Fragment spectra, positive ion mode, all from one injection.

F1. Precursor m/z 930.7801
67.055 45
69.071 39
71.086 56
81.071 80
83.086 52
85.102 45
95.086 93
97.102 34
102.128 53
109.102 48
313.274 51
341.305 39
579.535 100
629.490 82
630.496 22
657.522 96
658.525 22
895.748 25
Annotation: Precursor loses H2O + NH3 to 895.748. Small ions: 109.102 C8H13+, 102.128 C6H16N+, 97.102 C7H13+, 95.086 C7H11+, 85.102 C6H13+, 83.086 C6H11+, 81.071 C6H9+, 71.086 C5H11+, 69.071 C5H9+, 67.055 C5H7+. RT = 749 s

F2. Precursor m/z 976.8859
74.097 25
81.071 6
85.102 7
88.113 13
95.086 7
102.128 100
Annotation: Small ions: 102.128 C6H16N+, 95.086 C7H11+, 88.113 C5H14N+, 85.102 C6H13+, 81.071 C6H9+, 74.097 C4H12N+. RT = 748 s

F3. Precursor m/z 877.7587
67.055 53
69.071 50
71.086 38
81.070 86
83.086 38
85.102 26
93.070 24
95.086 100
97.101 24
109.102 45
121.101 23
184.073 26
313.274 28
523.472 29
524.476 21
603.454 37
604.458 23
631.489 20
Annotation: Small ions: 121.101 C9H13+, 109.102 C8H13+, 97.101 C7H13+, 95.086 C7H11+, 93.070 C7H9+, 85.102 C6H13+, 83.086 C6H11+, 81.070 C6H9+, 71.086 C5H11+, 69.071 C5H9+, 67.055 C5H7+. RT = 719 s

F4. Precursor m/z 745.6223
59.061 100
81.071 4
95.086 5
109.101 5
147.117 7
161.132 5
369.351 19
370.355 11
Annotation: Small ions: 147.117 C11H15+, 59.061 C2H7N2+. Candidate ion formulas, none certain: C42H86N2O6P+, score 0.14. RT = 714 s

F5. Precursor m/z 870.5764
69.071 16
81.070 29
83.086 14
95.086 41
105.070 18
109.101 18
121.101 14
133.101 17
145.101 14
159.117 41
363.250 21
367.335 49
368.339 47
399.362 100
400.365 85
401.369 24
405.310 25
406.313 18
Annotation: Small ions: 159.117 C12H15+, 145.101 C11H13+, 133.101 C10H13+, 121.101 C9H13+, 109.101 C8H13+, 105.070 C8H9+, 95.086 C7H11+, 83.086 C6H11+, 81.070 C6H9+, 69.071 C5H9+. RT = 726 s

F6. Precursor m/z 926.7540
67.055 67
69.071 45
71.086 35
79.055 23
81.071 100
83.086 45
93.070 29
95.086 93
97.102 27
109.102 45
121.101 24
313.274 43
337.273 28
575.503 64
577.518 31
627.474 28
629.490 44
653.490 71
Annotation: Small ions: 121.101 C9H13+, 109.102 C8H13+, 97.102 C7H13+, 95.086 C7H11+, 93.070 C7H9+, 83.086 C6H11+, 81.071 C6H9+, 79.055 C6H7+, 71.086 C5H11+, 69.071 C5H9+, 67.055 C5H7+. RT = 717 s

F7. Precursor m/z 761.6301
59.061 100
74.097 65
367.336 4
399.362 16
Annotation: Small ions: 74.097 C4H12N+, 59.061 C2H7N2+. RT = 730 s

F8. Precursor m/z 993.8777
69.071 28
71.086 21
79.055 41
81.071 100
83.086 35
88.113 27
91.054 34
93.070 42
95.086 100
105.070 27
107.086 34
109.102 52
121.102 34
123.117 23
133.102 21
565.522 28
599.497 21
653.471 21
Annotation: Small ions: 133.102 C10H13+, 123.117 C9H15+, 121.102 C9H13+, 109.102 C8H13+, 107.086 C8H11+, 105.070 C8H9+, 95.086 C7H11+, 93.070 C7H9+, 91.054 C7H7+, 88.113 C5H14N+, 83.086 C6H11+, 81.071 C6H9+, 79.055 C6H7+, 71.086 C5H11+, 69.071 C5H9+. RT = 744 s

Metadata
Species: Homo sapiens
Study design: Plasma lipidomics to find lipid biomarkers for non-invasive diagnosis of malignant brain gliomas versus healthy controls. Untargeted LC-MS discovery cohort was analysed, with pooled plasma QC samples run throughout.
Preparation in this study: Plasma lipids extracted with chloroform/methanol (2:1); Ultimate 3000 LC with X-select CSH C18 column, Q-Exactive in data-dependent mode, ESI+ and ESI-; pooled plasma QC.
Material: plasma
Extract: chloroform/methanol (2:1)
Title: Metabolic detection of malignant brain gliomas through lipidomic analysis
